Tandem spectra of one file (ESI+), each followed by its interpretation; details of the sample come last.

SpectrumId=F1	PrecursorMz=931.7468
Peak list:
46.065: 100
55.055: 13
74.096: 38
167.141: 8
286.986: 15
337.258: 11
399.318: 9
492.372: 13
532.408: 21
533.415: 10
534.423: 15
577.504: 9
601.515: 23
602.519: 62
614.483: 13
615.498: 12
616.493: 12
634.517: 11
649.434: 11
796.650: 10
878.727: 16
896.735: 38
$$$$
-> Likely the lipid PS O-46:2 (C52H100NO9P, [M+NH4]+). Confidence 0.75.
Peak assignments: 896.735: C52H101N2O7P+•; 634.517: C35H73NO6P+; 601.515: C34H69N2O6+; 337.258: C17H37O6+; 74.096: C4H12N+; 46.065: C2H8N+

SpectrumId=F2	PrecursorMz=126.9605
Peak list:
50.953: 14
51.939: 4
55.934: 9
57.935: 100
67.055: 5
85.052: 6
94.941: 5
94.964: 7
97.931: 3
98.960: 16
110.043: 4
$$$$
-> Reads as inorganic or metal-containing ion. Confidence 0.80.

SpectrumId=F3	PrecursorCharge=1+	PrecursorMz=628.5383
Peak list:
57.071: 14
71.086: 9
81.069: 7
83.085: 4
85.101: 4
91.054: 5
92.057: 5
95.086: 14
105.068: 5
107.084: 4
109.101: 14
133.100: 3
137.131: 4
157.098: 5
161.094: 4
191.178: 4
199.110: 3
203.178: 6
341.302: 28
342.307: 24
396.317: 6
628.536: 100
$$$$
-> By mass alone: 109.101 C8H13+, 91.054 C7H7+, 85.101 C6H13+, 83.085 C6H11+. Possible markers: 91.054 (benzyl or tropylium).

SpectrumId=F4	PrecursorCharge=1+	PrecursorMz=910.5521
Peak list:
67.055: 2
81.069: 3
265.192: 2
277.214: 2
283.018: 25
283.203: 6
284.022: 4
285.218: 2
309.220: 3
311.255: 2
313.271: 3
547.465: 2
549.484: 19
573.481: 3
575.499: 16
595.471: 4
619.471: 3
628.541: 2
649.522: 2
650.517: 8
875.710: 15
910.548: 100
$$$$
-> By mass alone: 81.069 C6H9+.

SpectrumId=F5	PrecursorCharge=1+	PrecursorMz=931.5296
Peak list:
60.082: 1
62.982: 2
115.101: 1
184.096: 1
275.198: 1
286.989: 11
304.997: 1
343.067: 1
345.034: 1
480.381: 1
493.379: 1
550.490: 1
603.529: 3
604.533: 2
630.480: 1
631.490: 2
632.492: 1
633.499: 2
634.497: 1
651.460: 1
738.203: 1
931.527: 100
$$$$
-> No confident match or formula.

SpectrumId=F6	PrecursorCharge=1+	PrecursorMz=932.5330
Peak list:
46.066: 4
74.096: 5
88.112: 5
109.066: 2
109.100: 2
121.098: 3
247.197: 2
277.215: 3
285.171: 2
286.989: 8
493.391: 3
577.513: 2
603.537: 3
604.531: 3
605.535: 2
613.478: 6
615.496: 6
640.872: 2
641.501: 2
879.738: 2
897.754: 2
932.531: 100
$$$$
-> By mass alone: 88.112 C5H14N+, 74.096 C4H12N+.

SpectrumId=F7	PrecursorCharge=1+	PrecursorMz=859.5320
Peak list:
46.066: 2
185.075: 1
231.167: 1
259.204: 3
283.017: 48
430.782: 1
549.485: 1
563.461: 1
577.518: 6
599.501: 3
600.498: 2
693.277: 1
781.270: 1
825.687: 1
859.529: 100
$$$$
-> The ion is C43H81NaO13P+.

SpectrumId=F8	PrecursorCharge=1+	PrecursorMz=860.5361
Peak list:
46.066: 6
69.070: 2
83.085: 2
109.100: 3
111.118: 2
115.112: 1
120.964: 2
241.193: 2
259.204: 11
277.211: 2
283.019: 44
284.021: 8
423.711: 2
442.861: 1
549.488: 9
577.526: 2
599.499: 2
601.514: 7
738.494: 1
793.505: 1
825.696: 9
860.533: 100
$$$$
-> Likely the lipid PI 34:1 (C43H81O13P, [M+Na]+). What was isolated is the M+1 isotope of that ion. Confidence 0.78.

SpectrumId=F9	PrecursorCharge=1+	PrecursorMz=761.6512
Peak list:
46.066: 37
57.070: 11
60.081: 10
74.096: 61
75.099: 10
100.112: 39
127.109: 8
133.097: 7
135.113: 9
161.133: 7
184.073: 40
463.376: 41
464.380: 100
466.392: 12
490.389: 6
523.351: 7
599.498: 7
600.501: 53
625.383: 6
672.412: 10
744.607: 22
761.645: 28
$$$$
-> By mass alone: 161.133 C12H17+, 135.113 C5H15N2O2+, 100.112 C6H14N+, 74.096 C4H12N+, 60.081 C3H10N+.

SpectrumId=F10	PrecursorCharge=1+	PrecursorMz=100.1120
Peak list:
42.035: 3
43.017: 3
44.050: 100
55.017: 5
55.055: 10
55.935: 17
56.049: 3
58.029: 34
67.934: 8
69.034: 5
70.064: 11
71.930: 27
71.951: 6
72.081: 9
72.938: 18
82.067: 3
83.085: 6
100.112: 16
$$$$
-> Best ion formula, uncertain: C6H14N+. The call may need more than this one scan. Confidence 0.84.
Ranked candidates for C6H13N [M+H]+: CC1CCCCN1: 0.09; Cyclohexylamine, NC1CCCCC1: 0.05; something else: 0.86
Peak assignments: 100.112: C6H14N+ precursor; 83.085: C6H11+; 72.081: C4H10N+; 70.064: C4H8N+; 44.050: C2H6N+

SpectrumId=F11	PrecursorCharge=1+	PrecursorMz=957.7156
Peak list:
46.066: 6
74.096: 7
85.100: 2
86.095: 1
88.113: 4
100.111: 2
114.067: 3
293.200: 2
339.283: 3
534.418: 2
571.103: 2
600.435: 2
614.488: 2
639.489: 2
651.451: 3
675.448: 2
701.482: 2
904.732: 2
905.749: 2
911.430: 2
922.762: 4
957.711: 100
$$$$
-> By mass alone: 74.096 C4H12N+.

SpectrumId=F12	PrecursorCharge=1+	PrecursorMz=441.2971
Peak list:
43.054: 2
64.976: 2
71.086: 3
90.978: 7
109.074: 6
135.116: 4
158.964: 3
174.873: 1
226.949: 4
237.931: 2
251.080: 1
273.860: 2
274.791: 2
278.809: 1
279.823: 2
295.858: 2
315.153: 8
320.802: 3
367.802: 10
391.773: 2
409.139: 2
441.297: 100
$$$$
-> Best ion formula, uncertain: C26H42NaO4+. The call may need more than this one scan.

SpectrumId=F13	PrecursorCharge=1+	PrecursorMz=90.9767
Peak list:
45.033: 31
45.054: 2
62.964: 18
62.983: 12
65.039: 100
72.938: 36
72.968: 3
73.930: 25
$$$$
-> No confident match or formula.

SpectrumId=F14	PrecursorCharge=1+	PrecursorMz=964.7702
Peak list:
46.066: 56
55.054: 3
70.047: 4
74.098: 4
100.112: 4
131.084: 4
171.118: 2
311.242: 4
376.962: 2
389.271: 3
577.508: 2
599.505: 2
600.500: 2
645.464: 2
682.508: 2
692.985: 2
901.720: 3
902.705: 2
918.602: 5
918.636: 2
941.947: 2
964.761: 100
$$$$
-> By mass alone: 100.112 C6H14N+, 55.054 C4H7+, 46.066 C2H8N+.

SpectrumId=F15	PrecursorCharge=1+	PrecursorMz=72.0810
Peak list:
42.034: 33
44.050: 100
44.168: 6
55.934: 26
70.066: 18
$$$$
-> Best ion formula, uncertain: C4H10N+. Confidence 0.59.
Peak assignments: 44.050: C2H6N+; 42.034: C2H4N+

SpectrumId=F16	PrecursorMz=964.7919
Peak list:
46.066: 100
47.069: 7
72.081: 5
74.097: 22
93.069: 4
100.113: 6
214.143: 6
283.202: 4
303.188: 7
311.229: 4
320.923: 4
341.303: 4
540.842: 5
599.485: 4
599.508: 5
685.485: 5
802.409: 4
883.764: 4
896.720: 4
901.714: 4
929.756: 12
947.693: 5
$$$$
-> Precursor loses H2O + NH3 to 929.756. By mass alone: 72.081 C4H10N+.

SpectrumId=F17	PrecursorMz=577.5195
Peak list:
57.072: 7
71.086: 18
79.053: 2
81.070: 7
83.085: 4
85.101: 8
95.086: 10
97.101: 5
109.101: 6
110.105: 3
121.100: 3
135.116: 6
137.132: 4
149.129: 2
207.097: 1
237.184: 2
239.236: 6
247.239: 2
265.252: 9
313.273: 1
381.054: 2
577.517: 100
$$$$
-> Best ion formula, uncertain: C37H69O4+.
Peak assignments: 577.517: C37H69O4+ precursor; 313.273: C19H37O3+; 265.252: C18H33O+; 239.236: C16H31O+; 237.184: C15H25O2+; 137.132: C10H17+; 135.116: C10H15+; 121.100: C9H13+; 109.101: C8H13+; 97.101: C7H13+; 95.086: C7H11+; 85.101: C6H13+; 83.085: C6H11+; 81.070: C6H9+; 71.086: C5H11+

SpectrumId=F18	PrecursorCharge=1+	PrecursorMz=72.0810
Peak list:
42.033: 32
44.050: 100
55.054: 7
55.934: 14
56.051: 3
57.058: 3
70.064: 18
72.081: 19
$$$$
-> Best ion formula, uncertain: C4H10N+. Confidence 0.59.
Peak assignments: 72.081: C4H10N+ precursor; 55.054: C4H7+; 44.050: C2H6N+; 42.033: C2H4N+

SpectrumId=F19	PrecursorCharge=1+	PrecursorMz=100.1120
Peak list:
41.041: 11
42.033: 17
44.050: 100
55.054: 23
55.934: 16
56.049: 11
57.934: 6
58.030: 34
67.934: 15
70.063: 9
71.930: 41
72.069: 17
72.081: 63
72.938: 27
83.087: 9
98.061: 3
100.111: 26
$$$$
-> C6H14N+; most likely C6H13N as [M+H]+. No structure assigned. A better scan would help confirm this. Confidence 0.91.
Ranked candidates for C6H13N [M+H]+: CC1CCCCN1: 0.21; 4-Methylpiperidine, CC1CCNCC1: 0.06; Hexamethyleneimine, C1CCCNCC1: 0.04; Cyclohexylamine, NC1CCCCC1: 0.04; something else: 0.65
Peak assignments: 100.111: C6H14N+ precursor; 72.081: C4H10N+; 56.049: C3H6N+; 55.054: C4H7+; 44.050: C2H6N+; 42.033: C2H4N+

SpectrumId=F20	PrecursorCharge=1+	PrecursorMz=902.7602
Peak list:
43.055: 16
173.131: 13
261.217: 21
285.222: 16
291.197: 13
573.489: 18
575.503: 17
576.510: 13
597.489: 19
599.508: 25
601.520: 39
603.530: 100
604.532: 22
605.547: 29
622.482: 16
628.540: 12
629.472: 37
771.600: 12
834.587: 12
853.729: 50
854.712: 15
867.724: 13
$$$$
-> Precursor loses H2O + NH3 to 867.724.

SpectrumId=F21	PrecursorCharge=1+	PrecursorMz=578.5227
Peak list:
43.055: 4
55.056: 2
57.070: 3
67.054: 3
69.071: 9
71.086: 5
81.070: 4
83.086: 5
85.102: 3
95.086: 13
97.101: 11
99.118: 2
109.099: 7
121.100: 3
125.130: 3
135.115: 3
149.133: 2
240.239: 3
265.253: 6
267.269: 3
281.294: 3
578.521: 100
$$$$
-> By mass alone: 97.101 C7H13+, 95.086 C7H11+, 83.086 C6H11+, 81.070 C6H9+, 71.086 C5H11+, 67.054 C5H7+, 57.070 C4H9+, 43.055 C3H7+.

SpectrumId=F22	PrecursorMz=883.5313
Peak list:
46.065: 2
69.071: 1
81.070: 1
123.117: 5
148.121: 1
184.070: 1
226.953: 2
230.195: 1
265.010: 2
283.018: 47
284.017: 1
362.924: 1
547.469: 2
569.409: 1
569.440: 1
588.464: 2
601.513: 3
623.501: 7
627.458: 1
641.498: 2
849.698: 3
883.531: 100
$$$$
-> Likely the lipid PI 36:3 (C45H81O13P, [M+Na]+). Confidence 0.75.
Peak assignments: 883.531: C45H81NaO13P+ precursor; 547.469: C33H64NaO4+; 283.018: C6H13NaO9P+; 123.117: C9H15+

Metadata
Organism: Homo sapiens
Instrument: 6545 Q-TOF LC/MS
Title: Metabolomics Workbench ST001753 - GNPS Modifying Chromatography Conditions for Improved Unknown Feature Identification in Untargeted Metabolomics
